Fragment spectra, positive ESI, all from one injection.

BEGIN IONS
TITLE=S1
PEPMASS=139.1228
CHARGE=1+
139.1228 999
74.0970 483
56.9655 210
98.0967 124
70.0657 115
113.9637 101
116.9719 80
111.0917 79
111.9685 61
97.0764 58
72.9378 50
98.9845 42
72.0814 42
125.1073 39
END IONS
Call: Tentative composition C8H15N2+. This spectrum alone may not be enough to confirm it. Confidence 0.73. Eluted at 248 s.
Assigned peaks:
  70.0657: C4H8N+ (loss of C4H7N)
  72.0814: C4H10N+ (loss of C4H5N)
  74.0970: C4H12N+ (loss of C4H3N)
  97.0764: C5H9N2+ (loss of C3H6)
  98.0967: C6H12N+ (loss of C2H3N)
  111.0917: C6H11N2+ (loss of C2H4)
  125.1073: C7H13N2+ (loss of CH2)
  139.1228: precursor

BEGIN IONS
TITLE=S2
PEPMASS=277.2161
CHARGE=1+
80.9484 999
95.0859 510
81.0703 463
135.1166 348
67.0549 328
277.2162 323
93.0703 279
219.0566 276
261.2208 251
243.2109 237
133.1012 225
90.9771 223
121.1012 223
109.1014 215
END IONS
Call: The ion is C18H29O2+. Confidence 1.00. Eluted at 244 s.
Assigned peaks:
  67.0549: C5H7+
  81.0703: C6H9+
  93.0703: C7H9+
  95.0859: C7H11+
  109.1014: C8H13+
  121.1012: C9H13+
  133.1012: C10H13+
  135.1166: C10H15+
  277.2162: precursor

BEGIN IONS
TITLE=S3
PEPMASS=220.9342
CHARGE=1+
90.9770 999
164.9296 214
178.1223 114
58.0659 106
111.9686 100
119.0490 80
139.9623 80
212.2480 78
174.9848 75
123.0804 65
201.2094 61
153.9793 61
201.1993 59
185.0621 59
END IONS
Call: Likely inorganic or metal-containing ion. Confidence 0.80. Eluted at 255 s.

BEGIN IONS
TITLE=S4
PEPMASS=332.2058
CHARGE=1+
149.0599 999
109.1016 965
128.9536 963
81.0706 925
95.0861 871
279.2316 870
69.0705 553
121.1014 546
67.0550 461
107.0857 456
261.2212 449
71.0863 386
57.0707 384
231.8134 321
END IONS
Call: Small ions: 121.1014 C9H13+, 109.1016 C8H13+, 107.0857 C8H11+, 95.0861 C7H11+. Eluted at 261 s.

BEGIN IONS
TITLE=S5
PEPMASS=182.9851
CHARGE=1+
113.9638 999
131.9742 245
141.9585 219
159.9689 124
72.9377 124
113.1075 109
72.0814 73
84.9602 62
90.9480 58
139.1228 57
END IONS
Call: Likely inorganic or metal-containing ion. Confidence 0.80. Eluted at 238 s.

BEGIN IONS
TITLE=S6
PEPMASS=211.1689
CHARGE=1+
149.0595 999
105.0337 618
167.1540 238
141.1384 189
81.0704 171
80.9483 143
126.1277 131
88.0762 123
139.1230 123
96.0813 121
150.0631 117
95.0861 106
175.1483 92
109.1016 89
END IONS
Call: Ion C13H23O2+, likely [M+H]+ of C13H22O2; structure open. Some main peaks are unassigned, so the spectrum may be mixed. Eluted at 251 s.

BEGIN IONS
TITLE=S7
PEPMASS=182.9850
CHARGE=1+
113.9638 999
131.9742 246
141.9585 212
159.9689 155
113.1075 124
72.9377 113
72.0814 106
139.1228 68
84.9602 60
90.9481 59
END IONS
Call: Likely inorganic or metal-containing ion. Confidence 0.80. Eluted at 258 s.

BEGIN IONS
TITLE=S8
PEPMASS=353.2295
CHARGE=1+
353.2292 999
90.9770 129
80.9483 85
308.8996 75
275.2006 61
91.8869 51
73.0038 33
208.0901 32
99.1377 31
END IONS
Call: The ion is C18H34NaO5+. This ion alone may not settle the call. Eluted at 246 s.

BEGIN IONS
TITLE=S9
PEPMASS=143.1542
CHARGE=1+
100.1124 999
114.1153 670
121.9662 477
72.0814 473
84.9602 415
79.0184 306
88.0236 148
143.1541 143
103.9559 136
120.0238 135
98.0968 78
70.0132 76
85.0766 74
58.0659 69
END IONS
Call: Ion C8H19N2+, likely [M+H]+ of C8H18N2; structure open. Confidence 0.81. Eluted at 258 s.
Assigned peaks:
  58.0659: C3H8N+ (loss of C5H11N)
  72.0814: C4H10N+ (loss of C4H9N)
  85.0766: C4H9N2+ (loss of C4H10)
  98.0968: C6H12N+ (loss of C2H7N)
  100.1124: C6H14N+ (loss of C2H5N)
  143.1541: precursor

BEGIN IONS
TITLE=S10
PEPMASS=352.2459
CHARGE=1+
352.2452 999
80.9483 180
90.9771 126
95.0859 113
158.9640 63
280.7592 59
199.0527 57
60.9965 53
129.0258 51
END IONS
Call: Tentative composition C18H35NNaO4+. This ion alone may not settle the call. Eluted at 241 s.

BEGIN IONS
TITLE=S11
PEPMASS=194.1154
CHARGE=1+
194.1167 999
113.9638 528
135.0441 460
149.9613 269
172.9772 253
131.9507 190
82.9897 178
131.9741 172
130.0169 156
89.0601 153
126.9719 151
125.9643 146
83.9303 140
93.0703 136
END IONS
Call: Likely inorganic or metal-containing ion. A better scan would help confirm this. Confidence 0.78. Eluted at 250 s.

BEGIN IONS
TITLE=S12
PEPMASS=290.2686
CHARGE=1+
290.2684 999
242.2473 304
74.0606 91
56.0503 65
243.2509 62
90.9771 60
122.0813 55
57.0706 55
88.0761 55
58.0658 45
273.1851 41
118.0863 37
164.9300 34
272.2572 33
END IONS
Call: Ion C16H36NO3+, likely [M+H]+ of C16H35NO3; structure open. Likely class: Organonitrogen compounds. Confidence 0.87. Eluted at 259 s.
Chance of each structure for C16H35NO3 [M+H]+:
  N,N-bis(2-hydroxyethyl)dodecan-1-amine oxide, CCCCCCCCCCCC[N+]([O-])(CCO)CCO, p=0.49
  not listed, p=0.51
Assigned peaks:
  56.0503: C3H6N+
  57.0706: C4H9+
  58.0658: C3H8N+
  74.0606: C3H8NO+
  88.0761: C4H10NO+
  118.0863: C5H12NO2+
  122.0813: C4H12NO3+
  242.2473: C15H32NO+ (loss of CH4O2)
  290.2684: precursor

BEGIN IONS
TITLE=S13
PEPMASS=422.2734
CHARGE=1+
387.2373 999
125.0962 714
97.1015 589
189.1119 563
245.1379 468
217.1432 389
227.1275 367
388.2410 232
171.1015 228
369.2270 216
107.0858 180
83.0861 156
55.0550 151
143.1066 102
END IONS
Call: Tentative composition C20H40NO8+. Eluted at 233 s.
Assigned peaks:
  55.0550: C4H7+
  83.0861: C6H11+
  97.1015: C7H13+
  107.0858: C8H11+
  125.0962: C8H13O+
  143.1066: C8H15O2+
  171.1015: C9H15O3+
  189.1119: C9H17O4+
  217.1432: C11H21O4+
  227.1275: C12H19O4+
  245.1379: C12H21O5+
  369.2270: C20H33O6+ (loss of 2 H2O + NH3)
  387.2373: C20H35O7+ (loss of H2O + NH3)

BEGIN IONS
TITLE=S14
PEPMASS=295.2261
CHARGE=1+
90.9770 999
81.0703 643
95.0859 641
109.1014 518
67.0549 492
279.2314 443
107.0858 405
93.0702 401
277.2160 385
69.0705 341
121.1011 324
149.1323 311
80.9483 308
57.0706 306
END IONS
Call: Ion C18H31O3+, likely [M+H]+ of C18H30O3; structure open. Confidence 0.82. Eluted at 261 s.
Assigned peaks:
  57.0706: C4H9+
  67.0549: C5H7+
  69.0705: C5H9+
  81.0703: C6H9+
  93.0702: C7H9+
  95.0859: C7H11+
  107.0858: C8H11+
  109.1014: C8H13+
  121.1011: C9H13+
  149.1323: C11H17+
  277.2160: C18H29O2+ (loss of H2O)

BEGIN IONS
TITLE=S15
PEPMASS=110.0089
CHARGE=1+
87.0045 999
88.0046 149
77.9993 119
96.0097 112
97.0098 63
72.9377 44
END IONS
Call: Probably not a sample metabolite as such: magnesium adduct ion, MgC3H4NO2+. Confidence 0.94. Eluted at 254 s.

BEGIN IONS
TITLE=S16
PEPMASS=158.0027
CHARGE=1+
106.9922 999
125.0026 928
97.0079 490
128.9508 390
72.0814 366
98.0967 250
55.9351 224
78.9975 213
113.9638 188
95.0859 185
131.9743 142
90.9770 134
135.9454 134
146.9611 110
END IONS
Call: Not annotated. Eluted at 240 s.

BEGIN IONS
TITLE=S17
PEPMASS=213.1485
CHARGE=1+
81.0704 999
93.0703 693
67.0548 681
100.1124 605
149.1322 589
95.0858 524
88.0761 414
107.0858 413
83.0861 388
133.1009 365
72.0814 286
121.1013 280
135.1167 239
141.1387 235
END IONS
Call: Ion C12H21O3+, likely [M+H]+ of C12H20O3; structure open. Confidence 0.81. Eluted at 244 s.
Assigned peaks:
  67.0548: C5H7+
  81.0704: C6H9+
  83.0861: C6H11+
  93.0703: C7H9+
  95.0858: C7H11+
  107.0858: C8H11+
  121.1013: C9H13+ (loss of C3H8O3)
  133.1009: C10H13+ (loss of C2H8O3)
  135.1167: C10H15+ (loss of C2H6O3)
  149.1322: C11H17+ (loss of CH2O2 + H2O)

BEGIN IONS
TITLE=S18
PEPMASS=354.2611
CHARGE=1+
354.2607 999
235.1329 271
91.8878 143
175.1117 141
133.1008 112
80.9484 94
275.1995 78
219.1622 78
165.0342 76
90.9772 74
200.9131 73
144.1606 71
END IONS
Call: The ion is C18H37NNaO4+. This ion alone may not settle the call. Eluted at 240 s.

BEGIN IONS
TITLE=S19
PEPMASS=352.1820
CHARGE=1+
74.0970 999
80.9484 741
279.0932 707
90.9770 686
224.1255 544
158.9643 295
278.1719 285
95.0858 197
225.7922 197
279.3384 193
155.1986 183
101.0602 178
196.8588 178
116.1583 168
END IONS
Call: Small ions: 101.0602 C5H9O2+, 95.0858 C7H11+. Eluted at 253 s.

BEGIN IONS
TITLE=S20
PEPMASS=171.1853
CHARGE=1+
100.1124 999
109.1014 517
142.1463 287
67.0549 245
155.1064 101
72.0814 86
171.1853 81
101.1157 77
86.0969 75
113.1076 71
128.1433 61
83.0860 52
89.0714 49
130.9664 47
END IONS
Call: Ion C10H23N2+, likely [M+H]+ of C10H22N2; structure open. Confidence 0.84. Eluted at 260 s.
Assigned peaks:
  67.0549: C5H7+
  72.0814: C4H10N+ (loss of C6H13N)
  83.0860: C6H11+ (loss of C4H12N2)
  86.0969: C5H12N+ (loss of C5H11N)
  100.1124: C6H14N+ (loss of C4H9N)
  113.1076: C6H13N2+ (loss of C4H10)
  128.1433: C8H18N+ (loss of C2H5N)
  171.1853: precursor

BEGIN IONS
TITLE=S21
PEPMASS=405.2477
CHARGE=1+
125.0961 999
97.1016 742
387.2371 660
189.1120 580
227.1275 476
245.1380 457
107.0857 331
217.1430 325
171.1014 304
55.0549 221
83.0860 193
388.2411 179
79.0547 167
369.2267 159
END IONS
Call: Tentative composition C20H37O8+. Eluted at 233 s.
Assigned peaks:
  55.0549: C4H7+
  79.0547: C6H7+
  83.0860: C6H11+
  97.1016: C7H13+
  107.0857: C8H11+
  125.0961: C8H13O+
  171.1014: C9H15O3+
  189.1120: C9H17O4+
  217.1430: C11H21O4+
  227.1275: C12H19O4+
  245.1380: C12H21O5+
  369.2267: C20H33O6+ (loss of 2 H2O)
  387.2371: C20H35O7+ (loss of H2O)

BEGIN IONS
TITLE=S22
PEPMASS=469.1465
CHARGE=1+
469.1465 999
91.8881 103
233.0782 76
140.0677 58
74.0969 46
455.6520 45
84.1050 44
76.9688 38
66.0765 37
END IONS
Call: The ion is C23H26NaO9+. This ion alone may not settle the call. Eluted at 257 s.

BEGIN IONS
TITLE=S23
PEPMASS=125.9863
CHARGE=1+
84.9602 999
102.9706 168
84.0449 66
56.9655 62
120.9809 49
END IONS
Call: Probably not a sample metabolite as such: calcium adduct ion, CaC3H4NO2+. Confidence 0.65. Eluted at 237 s.

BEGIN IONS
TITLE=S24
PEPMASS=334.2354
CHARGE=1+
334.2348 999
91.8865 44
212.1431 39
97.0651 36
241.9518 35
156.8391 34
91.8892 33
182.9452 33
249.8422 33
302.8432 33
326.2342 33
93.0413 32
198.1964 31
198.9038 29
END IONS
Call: Tentative composition C18H33NNaO3+. A better scan would help confirm this. Eluted at 251 s.

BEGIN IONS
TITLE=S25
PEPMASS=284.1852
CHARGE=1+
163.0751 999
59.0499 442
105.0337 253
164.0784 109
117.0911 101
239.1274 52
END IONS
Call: Tentative composition C15H26NO4+. Some main peaks are unassigned, so the spectrum may be mixed. Eluted at 234 s.

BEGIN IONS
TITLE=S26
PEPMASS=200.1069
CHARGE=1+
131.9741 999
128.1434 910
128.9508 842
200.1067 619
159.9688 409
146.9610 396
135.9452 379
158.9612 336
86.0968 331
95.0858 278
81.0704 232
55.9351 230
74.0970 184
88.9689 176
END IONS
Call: Tentative composition C13H14NO+. This spectrum alone may not be enough to confirm it. Some main peaks are unassigned, so the spectrum may be mixed. Eluted at 262 s.

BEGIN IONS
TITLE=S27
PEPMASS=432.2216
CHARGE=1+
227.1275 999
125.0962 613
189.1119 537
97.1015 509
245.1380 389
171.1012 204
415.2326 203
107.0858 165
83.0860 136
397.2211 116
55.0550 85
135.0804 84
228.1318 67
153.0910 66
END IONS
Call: Ion C20H34NO9+, likely [M+NH4]+ of C20H30O9; structure open. A better scan would help confirm this. Confidence 0.90. Eluted at 242 s.
Assigned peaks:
  55.0550: C4H7+
  83.0860: C6H11+
  97.1015: C7H13+
  107.0858: C8H11+
  125.0962: C8H13O+
  135.0804: C9H11O+
  153.0910: C9H13O2+
  171.1012: C9H15O3+
  189.1119: C9H17O4+
  227.1275: C12H19O4+
  245.1380: C12H21O5+

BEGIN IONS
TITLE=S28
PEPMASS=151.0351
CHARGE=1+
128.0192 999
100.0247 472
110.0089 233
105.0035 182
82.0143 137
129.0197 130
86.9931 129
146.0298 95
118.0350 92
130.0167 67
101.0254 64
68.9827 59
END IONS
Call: Probably not a sample metabolite as such: magnesium adduct ion, MgC5H7N2O2+. Confidence 0.79. Eluted at 247 s.

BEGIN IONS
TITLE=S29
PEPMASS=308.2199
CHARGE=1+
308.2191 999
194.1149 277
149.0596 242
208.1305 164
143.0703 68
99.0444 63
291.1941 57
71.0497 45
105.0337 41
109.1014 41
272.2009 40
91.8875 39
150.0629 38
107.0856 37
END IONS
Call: Tentative composition C16H31NNaO3+. A better scan would help confirm this. Confidence 0.79. Eluted at 243 s.
Chance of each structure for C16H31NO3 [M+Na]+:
  Gly-C14:0, CCCCCCCCCCCCCC(=O)NCC(=O)O, p=0.13
  not listed, p=0.87
Assigned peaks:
  71.0497: C4H7O+
  99.0444: C5H7O2+
  105.0337: C7H5O+
  107.0856: C8H11+
  109.1014: C8H13+
  143.0703: C7H11O3+
  194.1149: C9H17NNaO2+
  208.1305: C10H19NNaO2+
  291.1941: C16H28NaO3+ (loss of NH3)
  308.2191: precursor

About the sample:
Organism or sample type: Homo sapiens
MS platform: Q Exactive
Study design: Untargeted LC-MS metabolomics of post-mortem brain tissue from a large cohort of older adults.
Material: brain tissue
Title: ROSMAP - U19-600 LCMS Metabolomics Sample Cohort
Tags: brain
